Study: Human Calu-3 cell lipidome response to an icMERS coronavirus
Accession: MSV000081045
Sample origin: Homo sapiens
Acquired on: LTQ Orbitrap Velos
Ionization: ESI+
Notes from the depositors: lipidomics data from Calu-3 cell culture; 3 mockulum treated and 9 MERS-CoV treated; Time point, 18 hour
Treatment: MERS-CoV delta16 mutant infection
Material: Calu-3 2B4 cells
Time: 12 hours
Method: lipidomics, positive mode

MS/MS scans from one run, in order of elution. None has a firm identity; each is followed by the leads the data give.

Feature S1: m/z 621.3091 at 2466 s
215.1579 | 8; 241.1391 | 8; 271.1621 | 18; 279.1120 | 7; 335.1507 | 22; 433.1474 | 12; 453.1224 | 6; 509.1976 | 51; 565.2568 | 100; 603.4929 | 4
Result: Ion formula C33H51O7P2+; adduct and structure open. This scan alone may not settle the call. Much of the strong signal is not assigned to this ion.

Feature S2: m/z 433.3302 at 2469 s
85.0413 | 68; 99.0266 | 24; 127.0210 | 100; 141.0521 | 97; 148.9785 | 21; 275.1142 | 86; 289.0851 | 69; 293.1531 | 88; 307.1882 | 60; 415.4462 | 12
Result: Tentative composition C27H45O4+. This scan alone may not settle the call. Much of the strong signal is not assigned to this ion.

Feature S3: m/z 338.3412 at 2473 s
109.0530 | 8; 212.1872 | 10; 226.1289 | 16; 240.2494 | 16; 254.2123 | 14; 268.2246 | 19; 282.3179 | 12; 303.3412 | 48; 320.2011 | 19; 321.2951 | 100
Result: Tentative composition C22H44NO+. This scan alone may not settle the call. Much of the strong signal is not assigned to this ion.

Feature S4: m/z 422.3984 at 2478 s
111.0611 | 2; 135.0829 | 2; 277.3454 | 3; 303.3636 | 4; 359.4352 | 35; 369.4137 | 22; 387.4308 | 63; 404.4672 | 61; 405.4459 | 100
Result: Tentative composition C27H52NO2+. This scan alone may not settle the call. Much of the strong signal is not assigned to this ion.

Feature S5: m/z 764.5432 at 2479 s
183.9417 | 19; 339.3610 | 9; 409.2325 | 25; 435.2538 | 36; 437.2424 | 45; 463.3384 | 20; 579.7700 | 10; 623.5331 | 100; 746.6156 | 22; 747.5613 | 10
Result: Tentative composition C40H79NO10P+. This scan alone may not settle the call.

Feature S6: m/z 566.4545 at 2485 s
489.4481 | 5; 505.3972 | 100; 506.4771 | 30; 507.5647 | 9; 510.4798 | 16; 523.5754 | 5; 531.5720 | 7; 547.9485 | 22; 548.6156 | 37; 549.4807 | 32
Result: Ion formula C30H65NO6P+; adduct and structure open. This scan alone may not settle the call.

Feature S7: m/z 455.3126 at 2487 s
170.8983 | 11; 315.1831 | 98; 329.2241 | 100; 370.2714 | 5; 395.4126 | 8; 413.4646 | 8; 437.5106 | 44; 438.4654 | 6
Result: Tentative composition C27H44NaO4+. This scan alone may not settle the call.

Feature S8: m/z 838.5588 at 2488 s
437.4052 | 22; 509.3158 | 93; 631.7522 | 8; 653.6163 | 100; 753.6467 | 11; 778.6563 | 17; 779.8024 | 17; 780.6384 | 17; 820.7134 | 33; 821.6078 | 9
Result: Tentative composition C46H81NO10P+. This scan alone may not settle the call.

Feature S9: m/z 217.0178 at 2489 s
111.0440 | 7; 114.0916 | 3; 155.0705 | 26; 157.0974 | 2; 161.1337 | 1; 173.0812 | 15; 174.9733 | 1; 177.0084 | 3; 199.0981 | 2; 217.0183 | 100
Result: Small ions: 111.0440 C6H7O2+. No formula scored well. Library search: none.

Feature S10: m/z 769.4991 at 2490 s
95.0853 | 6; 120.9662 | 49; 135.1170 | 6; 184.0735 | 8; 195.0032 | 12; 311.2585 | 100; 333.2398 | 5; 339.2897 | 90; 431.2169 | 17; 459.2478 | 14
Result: Tentative composition C40H75NaO10P+.
Peaks:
- 95.0853 C7H11+
- 135.1170 C10H15+
- 195.0032 C3H9NaO6P+
- 311.2585 C19H35O3+
- 333.2398 C19H34NaO3+
- 339.2897 C21H39O3+
- 431.2169 C19H37NaO7P+
- 459.2478 C21H41NaO7P+

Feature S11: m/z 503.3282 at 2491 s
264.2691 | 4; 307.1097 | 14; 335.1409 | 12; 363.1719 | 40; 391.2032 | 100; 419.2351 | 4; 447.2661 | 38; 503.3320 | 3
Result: Tentatively bis(2,4-ditert-butylphenyl) ethyl phosphate, CCOP(=O)(Oc1ccc(C(C)(C)C)cc1C(C)(C)C)Oc1ccc(C(C)(C)C)cc1C(C)(C)C (C30H47O4P, [M+H]+).
Structure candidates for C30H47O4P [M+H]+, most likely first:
- 65% bis(2,4-ditert-butylphenyl) ethyl phosphate, CCOP(=O)(Oc1ccc(C(C)(C)C)cc1C(C)(C)C)Oc1ccc(C(C)(C)C)cc1C(C)(C)C
- 35% none of these
Peaks:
- 307.1097 C16H20O4P+ (loss of C14H28)
- 335.1409 C18H24O4P+ (loss of C12H24)
- 363.1719 C20H28O4P+ (loss of C10H20)
- 391.2032 C22H32O4P+ (loss of C8H16)
- 447.2661 C26H40O4P+ (loss of C4H8)
- 503.3320 C30H48O4P+ (precursor)

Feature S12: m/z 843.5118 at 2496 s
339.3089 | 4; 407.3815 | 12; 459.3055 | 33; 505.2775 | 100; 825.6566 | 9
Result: Tentative composition C46H77NaO10P+. This scan alone may not settle the call.

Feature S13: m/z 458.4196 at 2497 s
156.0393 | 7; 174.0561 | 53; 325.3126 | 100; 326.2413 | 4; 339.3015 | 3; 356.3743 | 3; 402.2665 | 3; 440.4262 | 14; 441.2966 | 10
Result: Ion formula C27H56NO4+; adduct and structure open. This scan alone may not settle the call.

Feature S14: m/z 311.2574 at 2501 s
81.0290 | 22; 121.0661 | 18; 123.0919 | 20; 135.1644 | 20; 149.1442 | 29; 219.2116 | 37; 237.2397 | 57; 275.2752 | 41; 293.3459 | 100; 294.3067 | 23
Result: Ion formula C19H35O3+; adduct and structure open. This scan alone may not settle the call. Much of the strong signal is not assigned to this ion.

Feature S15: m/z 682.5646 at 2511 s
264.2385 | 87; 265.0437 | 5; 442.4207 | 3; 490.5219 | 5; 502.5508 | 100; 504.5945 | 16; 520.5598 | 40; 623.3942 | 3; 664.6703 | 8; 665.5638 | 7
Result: Likely inorganic or metal-containing ion.
